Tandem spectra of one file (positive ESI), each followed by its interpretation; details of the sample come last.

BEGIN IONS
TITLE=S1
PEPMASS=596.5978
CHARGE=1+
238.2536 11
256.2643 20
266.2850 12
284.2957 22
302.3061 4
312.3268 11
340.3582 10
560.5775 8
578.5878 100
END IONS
Likely the lipid Cer 38:0;O2 (C38H77NO3, [M+H]+). Retention time: 3753 s.
Peak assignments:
578.5878 C38H76NO2+ loss of H2O
560.5775 C38H74NO+ loss of 2 H2O
340.3582 C22H46NO+
312.3268 C20H42NO+
302.3061 C18H40NO2+
284.2957 C18H38NO+
266.2850 C18H36N+
256.2643 C16H34NO+
238.2536 C16H32N+

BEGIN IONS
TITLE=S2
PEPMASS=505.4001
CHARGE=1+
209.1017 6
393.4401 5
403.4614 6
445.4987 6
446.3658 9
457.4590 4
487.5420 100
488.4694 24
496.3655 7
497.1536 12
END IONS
Ion formula probably C30H53N2O4+. A better scan would help confirm this. Much of the strong signal is not assigned to this ion. Retention time: 3762 s.

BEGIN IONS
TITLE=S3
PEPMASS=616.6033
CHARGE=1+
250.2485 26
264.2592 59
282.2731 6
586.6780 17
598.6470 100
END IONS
The ion is C41H78NO2+. A better scan would help confirm this. Much of the strong signal is not assigned to this ion. Retention time: 3768 s.

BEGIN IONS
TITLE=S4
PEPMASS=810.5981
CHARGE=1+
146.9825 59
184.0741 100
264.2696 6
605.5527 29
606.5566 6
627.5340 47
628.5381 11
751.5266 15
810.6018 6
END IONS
The ion is C44H86NNaO8P+. A better scan would help confirm this. Retention time: 3773 s.
Peak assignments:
810.6018 C44H86NNaO8P+ (precursor)
751.5266 C41H77NaO8P+ loss of C3H9N
605.5527 C39H73O4+
264.2696 C18H34N+
146.9825 C2H5NaO4P+

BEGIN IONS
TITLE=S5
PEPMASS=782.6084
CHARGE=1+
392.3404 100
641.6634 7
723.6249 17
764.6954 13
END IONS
Ion formula probably C45H85NO7P+. Retention time: 3783 s.

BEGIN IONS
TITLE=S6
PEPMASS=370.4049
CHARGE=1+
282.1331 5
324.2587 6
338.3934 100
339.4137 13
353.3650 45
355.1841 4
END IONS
Ion formula probably C24H52NO+. A better scan would help confirm this. Retention time: 3794 s.

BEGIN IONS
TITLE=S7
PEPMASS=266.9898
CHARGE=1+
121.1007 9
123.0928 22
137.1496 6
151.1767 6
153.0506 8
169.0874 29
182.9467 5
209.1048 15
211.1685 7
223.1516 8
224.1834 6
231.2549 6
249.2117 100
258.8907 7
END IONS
Reads as inorganic or metal-containing ion. A better scan would help confirm this. Retention time: 3795 s.

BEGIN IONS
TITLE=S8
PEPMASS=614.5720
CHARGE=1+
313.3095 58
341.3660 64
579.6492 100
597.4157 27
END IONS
Ion formula probably C37H76NO5+. Much of the strong signal is not assigned to this ion. Retention time: 3799 s.

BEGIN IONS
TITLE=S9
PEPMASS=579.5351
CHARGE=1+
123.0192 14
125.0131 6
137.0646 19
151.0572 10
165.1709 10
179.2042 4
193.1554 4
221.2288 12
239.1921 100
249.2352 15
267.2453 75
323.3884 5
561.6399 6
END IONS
The ion is C37H71O4+. A better scan would help confirm this. Retention time: 3800 s.

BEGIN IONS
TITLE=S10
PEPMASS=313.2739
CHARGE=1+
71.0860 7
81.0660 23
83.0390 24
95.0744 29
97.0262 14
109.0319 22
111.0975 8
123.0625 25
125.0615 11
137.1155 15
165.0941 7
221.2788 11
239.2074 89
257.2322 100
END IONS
The ion is C19H37O3+. A better scan would help confirm this. Much of the strong signal is not assigned to this ion. Retention time: 3803 s.

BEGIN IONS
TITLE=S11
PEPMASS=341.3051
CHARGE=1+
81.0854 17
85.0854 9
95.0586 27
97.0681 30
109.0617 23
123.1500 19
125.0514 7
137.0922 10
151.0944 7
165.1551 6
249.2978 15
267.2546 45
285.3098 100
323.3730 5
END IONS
The ion is C21H41O3+. A better scan would help confirm this. Much of the strong signal is not assigned to this ion. Retention time: 3804 s.

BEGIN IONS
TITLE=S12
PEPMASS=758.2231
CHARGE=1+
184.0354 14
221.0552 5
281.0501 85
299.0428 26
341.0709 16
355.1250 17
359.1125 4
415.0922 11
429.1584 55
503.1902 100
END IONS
Reads as siloxane background ion. A better scan would help confirm this. Retention time: 3808 s.

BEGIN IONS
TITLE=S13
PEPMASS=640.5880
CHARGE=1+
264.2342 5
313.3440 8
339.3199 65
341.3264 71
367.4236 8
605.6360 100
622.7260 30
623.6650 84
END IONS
The ion is C39H78NO5+. Much of the strong signal is not assigned to this ion. Retention time: 3812 s.

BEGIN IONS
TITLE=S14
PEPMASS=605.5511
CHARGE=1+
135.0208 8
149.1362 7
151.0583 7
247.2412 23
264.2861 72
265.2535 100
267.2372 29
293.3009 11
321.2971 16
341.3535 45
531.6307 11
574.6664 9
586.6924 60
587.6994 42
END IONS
The ion is C39H73O4+. Retention time: 3815 s.

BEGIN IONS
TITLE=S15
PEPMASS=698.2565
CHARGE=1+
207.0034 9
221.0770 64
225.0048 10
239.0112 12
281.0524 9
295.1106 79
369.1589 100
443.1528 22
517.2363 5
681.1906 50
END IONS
Reads as siloxane background ion. A better scan would help confirm this. Retention time: 3825 s.

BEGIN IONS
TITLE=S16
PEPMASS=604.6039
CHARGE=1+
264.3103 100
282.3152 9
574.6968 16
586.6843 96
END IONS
The ion is C40H78NO2+. A better scan would help confirm this. Much of the strong signal is not assigned to this ion. Retention time: 3827 s.

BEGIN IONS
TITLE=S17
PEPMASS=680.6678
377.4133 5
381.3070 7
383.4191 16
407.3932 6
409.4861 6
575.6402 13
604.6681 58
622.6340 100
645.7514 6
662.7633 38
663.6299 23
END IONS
Reads as inorganic or metal-containing ion. Retention time: 3834 s.

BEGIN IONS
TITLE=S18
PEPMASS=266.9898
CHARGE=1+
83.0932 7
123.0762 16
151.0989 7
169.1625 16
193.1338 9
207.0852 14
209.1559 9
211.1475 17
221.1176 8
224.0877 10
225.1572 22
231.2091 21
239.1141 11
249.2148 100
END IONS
Reads as inorganic or metal-containing ion. A better scan would help confirm this. Retention time: 3873 s.

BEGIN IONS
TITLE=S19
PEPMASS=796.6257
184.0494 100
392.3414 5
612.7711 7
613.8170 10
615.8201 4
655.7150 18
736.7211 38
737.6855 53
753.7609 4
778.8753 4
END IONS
Ion formula probably C46H87NO7P+. A better scan would help confirm this. Much of the strong signal is not assigned to this ion. Retention time: 3881 s.

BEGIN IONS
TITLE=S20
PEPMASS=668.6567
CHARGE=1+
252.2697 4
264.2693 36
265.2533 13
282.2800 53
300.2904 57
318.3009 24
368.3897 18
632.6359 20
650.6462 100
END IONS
Likely the lipid Cer 42:0;O3 (C42H85NO4, [M+H]+). Retention time: 3882 s.
Peak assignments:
650.6462 C42H84NO3+ loss of H2O
632.6359 C42H82NO2+ loss of 2 H2O
368.3897 C24H50NO+
318.3009 C18H40NO3+
300.2904 C18H38NO2+
282.2800 C18H36NO+
265.2533 C18H33O+
264.2693 C18H34N+
252.2697 C17H34N+

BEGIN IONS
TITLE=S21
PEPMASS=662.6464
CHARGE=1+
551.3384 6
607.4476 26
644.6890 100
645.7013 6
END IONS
The ion is C43H84NO3+. A better scan would help confirm this. Much of the strong signal is not assigned to this ion. Retention time: 3884 s.

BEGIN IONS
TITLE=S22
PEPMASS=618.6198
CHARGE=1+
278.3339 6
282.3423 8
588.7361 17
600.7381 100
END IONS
Reads as inorganic or metal-containing ion. Retention time: 3886 s.

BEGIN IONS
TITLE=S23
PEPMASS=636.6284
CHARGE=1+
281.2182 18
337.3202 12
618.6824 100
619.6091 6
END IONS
Ion formula probably C41H82NO3+. A better scan would help confirm this. Much of the strong signal is not assigned to this ion. Retention time: 3890 s.

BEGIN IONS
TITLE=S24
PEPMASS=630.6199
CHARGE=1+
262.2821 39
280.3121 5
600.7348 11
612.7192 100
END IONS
The ion is C42H80NO2+. A better scan would help confirm this. Much of the strong signal is not assigned to this ion. Retention time: 3892 s.

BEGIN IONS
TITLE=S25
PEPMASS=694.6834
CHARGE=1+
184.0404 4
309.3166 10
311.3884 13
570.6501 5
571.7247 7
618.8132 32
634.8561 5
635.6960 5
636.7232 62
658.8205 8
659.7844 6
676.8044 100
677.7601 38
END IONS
Reads as inorganic or metal-containing ion. Retention time: 3894 s.

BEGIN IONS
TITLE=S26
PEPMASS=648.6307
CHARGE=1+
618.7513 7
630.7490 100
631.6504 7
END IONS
Ion formula probably C42H82NO3+. This ion alone may not settle the call. Much of the strong signal is not assigned to this ion. Retention time: 3895 s.

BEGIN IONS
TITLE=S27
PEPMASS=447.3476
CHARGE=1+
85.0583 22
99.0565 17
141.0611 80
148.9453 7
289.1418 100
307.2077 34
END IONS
Ion formula probably C28H47O4+. A better scan would help confirm this. Much of the strong signal is not assigned to this ion. Retention time: 3900 s.

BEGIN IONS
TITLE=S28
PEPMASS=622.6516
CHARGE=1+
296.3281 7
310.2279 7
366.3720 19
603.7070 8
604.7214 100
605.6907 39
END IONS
Ion formula probably C41H84NO2+. Retention time: 3902 s.

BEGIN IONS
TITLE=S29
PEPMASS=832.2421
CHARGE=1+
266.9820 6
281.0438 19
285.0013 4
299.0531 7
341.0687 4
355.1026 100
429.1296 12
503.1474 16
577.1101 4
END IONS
Reads as siloxane background ion. A better scan would help confirm this. Retention time: 3909 s.

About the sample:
Organism or sample type: Homo sapiens
Acquired on: LTQ Orbitrap Velos
Material: primary lung fibroblasts
Time: 48 h
Treatment: icMERS-CoV infection
Method: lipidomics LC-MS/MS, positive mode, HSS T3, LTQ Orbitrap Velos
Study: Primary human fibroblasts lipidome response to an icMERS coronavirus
